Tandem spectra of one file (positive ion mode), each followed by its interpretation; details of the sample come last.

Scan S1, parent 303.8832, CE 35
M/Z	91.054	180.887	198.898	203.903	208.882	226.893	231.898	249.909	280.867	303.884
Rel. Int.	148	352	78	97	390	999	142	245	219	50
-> Likely inorganic or metal-containing ion. Confidence 0.80. RT 7.1 min.

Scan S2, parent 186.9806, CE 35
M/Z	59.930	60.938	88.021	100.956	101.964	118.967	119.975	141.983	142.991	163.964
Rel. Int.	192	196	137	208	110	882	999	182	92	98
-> Likely inorganic or metal-containing ion. Confidence 0.80. RT 7.2 min.

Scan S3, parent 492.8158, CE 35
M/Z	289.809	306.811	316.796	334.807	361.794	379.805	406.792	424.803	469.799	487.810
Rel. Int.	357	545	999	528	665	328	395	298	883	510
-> Likely inorganic or metal-containing ion. Confidence 0.80. RT 7.2 min.

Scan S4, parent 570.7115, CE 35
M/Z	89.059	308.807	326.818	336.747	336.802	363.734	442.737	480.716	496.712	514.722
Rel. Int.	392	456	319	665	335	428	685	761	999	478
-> Likely inorganic or metal-containing ion. Confidence 0.80. RT 7.2 min.

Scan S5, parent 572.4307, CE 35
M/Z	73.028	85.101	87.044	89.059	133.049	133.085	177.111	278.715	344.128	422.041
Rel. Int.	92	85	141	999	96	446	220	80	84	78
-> Formula: undetermined. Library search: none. The spectrum may be mixed. RT 7.2 min.

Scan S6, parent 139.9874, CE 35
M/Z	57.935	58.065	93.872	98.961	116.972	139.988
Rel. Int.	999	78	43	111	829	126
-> Likely inorganic or metal-containing ion. Confidence 0.80. RT 7.2 min.

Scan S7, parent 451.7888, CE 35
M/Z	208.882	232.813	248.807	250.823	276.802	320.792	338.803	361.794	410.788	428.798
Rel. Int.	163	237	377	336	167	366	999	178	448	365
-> Likely inorganic or metal-containing ion. Confidence 0.80. RT 7.2 min.

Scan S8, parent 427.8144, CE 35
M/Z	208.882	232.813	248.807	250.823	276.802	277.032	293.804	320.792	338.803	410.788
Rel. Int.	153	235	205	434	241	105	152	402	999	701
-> Likely inorganic or metal-containing ion. Confidence 0.80. RT 7.2 min.

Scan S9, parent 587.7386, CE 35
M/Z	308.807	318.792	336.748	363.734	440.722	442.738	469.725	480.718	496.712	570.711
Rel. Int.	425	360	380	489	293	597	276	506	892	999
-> Likely inorganic or metal-containing ion. Confidence 0.80. RT 7.2 min.

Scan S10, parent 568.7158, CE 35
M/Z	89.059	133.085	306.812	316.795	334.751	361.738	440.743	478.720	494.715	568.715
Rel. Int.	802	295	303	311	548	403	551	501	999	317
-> Likely inorganic or metal-containing ion. Confidence 0.65. RT 7.2 min.

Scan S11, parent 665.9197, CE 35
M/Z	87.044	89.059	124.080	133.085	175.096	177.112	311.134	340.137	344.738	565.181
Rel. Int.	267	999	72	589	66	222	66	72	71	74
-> Formula: undetermined. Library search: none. The spectrum may be mixed. RT 7.3 min.

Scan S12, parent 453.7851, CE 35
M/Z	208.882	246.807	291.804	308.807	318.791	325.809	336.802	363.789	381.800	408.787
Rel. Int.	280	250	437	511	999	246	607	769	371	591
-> Likely inorganic or metal-containing ion. Confidence 0.80. RT 7.3 min.

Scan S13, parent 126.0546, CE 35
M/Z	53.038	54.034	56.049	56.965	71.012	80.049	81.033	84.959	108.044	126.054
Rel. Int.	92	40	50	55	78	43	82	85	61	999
assignment	C4H5+ (loss of C2H3NO2)	C3H4N+ (loss of C3H4O2)	C3H6N+ (loss of C3H2O2)	-	C3H3O2+ (loss of C3H5N)	C5H6N+ (loss of CH2O2)	C5H5O+ (loss of CH3NO)	-	C6H6NO+ (loss of H2O)	precursor
-> Likely formula C6H7NO2 ([M+H]+, ion C6H8NO2+). Confidence 0.79. RT 7.3 min.
Candidates for C6H7NO2 [M+H]+, with the chance of each: 7-methyl-4H-1,4-oxazepin-5-one, CC1=CC(=O)NC=CO1 (9%) | 2-methyl-4H-1,4-oxazepin-5-one, CC1=CNC(=O)C=CO1 (6%) | Cc1occc(=O)c1N (in silico) (4%) | 2-methyl-1,4-oxazepin-6-ol, CC1=CN=CC(O)=CO1 (3%) | Cc1c(N)occc1=O (in silico) (3%) | other (75%)

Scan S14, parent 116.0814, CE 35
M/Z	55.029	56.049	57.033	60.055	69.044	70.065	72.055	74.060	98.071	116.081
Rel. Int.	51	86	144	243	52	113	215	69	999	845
assignment	C2H3N2+ (loss of C2H7NO)	C3H6N+ (loss of CH4N2O)	C3H5O+ (loss of CH5N3)	-	C3H5N2+ (loss of CH5NO)	-	-	-	C4H8N3+ (loss of H2O)	precursor
-> Likely formula C4H9N3O ([M+H]+, ion C4H10N3O+). Confidence 0.72. RT 7.3 min.
Candidates for C4H9N3O [M+H]+, with the chance of each: 2-amino-1,4,5,6-tetrahydropyrimidin-6-ol, NC1=NCCC(O)N1 (34%) | 2-(3-oxopropyl)guanidine, NC(N)=NCCC=O (4%) | other (62%)

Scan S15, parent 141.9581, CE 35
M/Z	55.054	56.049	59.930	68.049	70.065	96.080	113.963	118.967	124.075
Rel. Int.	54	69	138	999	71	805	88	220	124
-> Likely inorganic or metal-containing ion. This scan alone may not settle the call. Confidence 0.75. The spectrum may be mixed. RT 7.4 min.

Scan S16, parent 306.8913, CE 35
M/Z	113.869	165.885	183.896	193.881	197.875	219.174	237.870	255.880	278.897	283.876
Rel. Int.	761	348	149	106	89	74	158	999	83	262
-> Likely inorganic or metal-containing ion. Confidence 0.80. RT 7.4 min.

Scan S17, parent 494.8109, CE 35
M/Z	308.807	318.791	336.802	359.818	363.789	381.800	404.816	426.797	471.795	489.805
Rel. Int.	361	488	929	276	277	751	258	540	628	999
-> Likely inorganic or metal-containing ion. Confidence 0.80. RT 7.4 min.

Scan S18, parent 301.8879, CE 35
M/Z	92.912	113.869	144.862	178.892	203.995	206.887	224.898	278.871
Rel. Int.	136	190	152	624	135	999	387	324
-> Likely inorganic or metal-containing ion. Confidence 0.80. RT 7.4 min.

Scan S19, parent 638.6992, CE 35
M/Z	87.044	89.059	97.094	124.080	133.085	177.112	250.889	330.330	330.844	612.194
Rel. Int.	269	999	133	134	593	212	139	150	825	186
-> Formula: undetermined. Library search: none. The spectrum may be mixed. RT 7.4 min.

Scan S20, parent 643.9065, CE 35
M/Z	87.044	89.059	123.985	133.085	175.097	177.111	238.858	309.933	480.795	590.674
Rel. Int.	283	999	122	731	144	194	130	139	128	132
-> Formula: undetermined. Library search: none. The spectrum may be mixed. RT 7.5 min.

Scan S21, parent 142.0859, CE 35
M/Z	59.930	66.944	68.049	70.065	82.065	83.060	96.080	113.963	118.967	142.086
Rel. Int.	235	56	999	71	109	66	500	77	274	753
assignment	-	-	C4H6N+ (loss of C3H6O2)	C4H8N+ (loss of C3H4O2)	C5H8N+ (loss of C2H4O2)	-	C6H10N+ (loss of CH2O2)	-	-	precursor
-> Likely formula C7H11NO2 ([M+H]+, ion C7H12NO2+). Confidence 0.90. RT 7.5 min.

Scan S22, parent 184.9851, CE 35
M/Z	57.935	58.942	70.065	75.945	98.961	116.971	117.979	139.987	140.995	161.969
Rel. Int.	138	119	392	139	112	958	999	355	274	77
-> Likely inorganic or metal-containing ion. Confidence 0.80. RT 7.5 min.

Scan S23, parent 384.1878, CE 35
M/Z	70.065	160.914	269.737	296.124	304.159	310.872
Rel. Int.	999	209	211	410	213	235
assignment	C4H8N+	-	-	C13H18N3O5+ (loss of C3H8N2O)	-	-
-> Likely formula C16H25N5O6 ([M+H]+, ion C16H26N5O6+). This scan alone may not settle the call. Confidence 0.76. The spectrum may be mixed. RT 7.5 min.
Candidates for C16H25N5O6 [M+H]+, with the chance of each: CC(NC(=O)C1CCCN1C(=O)CNC(=O)C1CC(O)CN1C=O)C(N)=O (in silico) (14%) | other (86%)

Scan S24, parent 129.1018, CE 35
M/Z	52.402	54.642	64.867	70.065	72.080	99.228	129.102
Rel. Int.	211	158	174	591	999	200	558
assignment	-	-	-	C4H8N+ (loss of C2H5NO)	C4H10N+ (loss of C2H3NO)	-	precursor
-> Likely formula C6H12N2O ([M+H]+, ion C6H13N2O+). Confidence 0.93. RT 7.5 min.

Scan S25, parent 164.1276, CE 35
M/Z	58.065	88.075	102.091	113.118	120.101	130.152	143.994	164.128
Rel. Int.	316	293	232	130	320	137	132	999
assignment	C3H8N+	C4H10NO+ (loss of C3H8O2)	C5H12NO+ (loss of C2H6O2)	-	C5H14NO2+ (loss of C2H4O)	-	-	precursor
-> Likely tris(2-hydroxyethyl)-methylazanium, C[N+](CCO)(CCO)CCO (C7H18NO3, [M]+). Class: Organonitrogen compounds. Confidence 0.73. RT 7.5 min.
Candidates for C7H18NO3 [M]+, with the chance of each: tris(2-hydroxyethyl)-methylazanium, C[N+](CCO)(CCO)CCO (73%) | other (27%)

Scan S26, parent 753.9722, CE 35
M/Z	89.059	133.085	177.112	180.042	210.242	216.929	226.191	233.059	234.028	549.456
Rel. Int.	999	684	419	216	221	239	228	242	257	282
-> Formula: undetermined. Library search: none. The spectrum may be mixed. RT 7.6 min.

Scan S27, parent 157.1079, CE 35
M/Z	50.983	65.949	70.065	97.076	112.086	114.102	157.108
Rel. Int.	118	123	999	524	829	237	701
assignment	-	-	C4H8N+ (loss of C2H5N3O)	C5H9N2+ (loss of CH4N2O)	C5H10N3+ (loss of CH3NO)	C5H12N3+ (loss of HNCO)	precursor
-> Ion formula C6H13N4O+; adduct and structure open. Class: Carboxylic acids and derivatives. Confidence 1.00. RT 7.6 min.
Candidates, with the chance of each: Arginine, NC(N)=NCCCC(N)C(=O)O as [M+H-H2O]+ (30%) | 1-carbamimidoylpyrrolidine-2-carboxamide, N=C(N)N1CCCC1C(N)=O as [M+H]+ (7%) | 3-amino-2-oxopiperidine-1-carboximidamide, N=C(N)N1CCCC(N)C1=O as [M+H]+ (6%) | 2-amino-4-(3-aminopropyl)-1,4-dihydroimidazol-5-one, NCCCC1N=C(N)NC1=O as [M+H]+ (5%) | other (52%)

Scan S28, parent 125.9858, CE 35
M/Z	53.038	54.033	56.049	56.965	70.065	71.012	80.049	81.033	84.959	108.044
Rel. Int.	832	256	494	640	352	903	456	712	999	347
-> Formula: undetermined. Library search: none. The spectrum may be mixed. RT 7.6 min.

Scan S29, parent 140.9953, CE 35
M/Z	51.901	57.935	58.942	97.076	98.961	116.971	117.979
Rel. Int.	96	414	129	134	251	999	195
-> Likely inorganic or metal-containing ion. Confidence 0.80. RT 7.6 min.

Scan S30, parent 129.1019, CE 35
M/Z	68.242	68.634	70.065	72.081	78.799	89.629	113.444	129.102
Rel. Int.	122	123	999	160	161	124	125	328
assignment	-	-	C4H8N+ (loss of C2H5NO)	C4H10N+ (loss of C2H3NO)	-	-	-	precursor
-> Ion formula C6H13N2O+; adduct and structure open. Confidence 0.99. RT 7.6 min.

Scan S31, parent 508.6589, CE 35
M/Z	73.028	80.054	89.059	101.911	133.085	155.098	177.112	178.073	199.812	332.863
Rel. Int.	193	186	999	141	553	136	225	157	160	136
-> Formula: undetermined. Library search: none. The spectrum may be mixed. RT 7.6 min.

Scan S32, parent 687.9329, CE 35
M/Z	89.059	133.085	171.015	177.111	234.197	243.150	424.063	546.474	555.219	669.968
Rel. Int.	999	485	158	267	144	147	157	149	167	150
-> Formula: undetermined. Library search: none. The spectrum may be mixed. RT 7.6 min.

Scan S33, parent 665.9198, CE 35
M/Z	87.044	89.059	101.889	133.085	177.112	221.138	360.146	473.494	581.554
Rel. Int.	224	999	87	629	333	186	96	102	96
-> Formula: undetermined. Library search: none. The spectrum may be mixed. RT 7.7 min.

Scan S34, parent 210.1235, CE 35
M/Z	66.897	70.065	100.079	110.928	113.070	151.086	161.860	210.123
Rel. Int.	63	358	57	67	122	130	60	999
assignment	-	C4H8N+	-	-	C5H9N2O+ (loss of C5H7NO)	C8H11N2O+ (loss of C2H5NO)	-	precursor
-> Likely formula C10H15N3O2 ([M+H]+, ion C10H16N3O2+). Confidence 0.84. RT 7.7 min.

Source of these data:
Organism: Homo sapiens
Instrument: Obitrap ID-X Tribrid
Study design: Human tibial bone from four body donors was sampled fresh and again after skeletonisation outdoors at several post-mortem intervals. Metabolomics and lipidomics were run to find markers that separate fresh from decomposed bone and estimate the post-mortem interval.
Method: HILIC, positive ESI, metabolomics
Decomposition stage: Skeletonised
Material: tibial bone
Clinical group: deceased body donor
Time: 219 days post-mortem
Dataset: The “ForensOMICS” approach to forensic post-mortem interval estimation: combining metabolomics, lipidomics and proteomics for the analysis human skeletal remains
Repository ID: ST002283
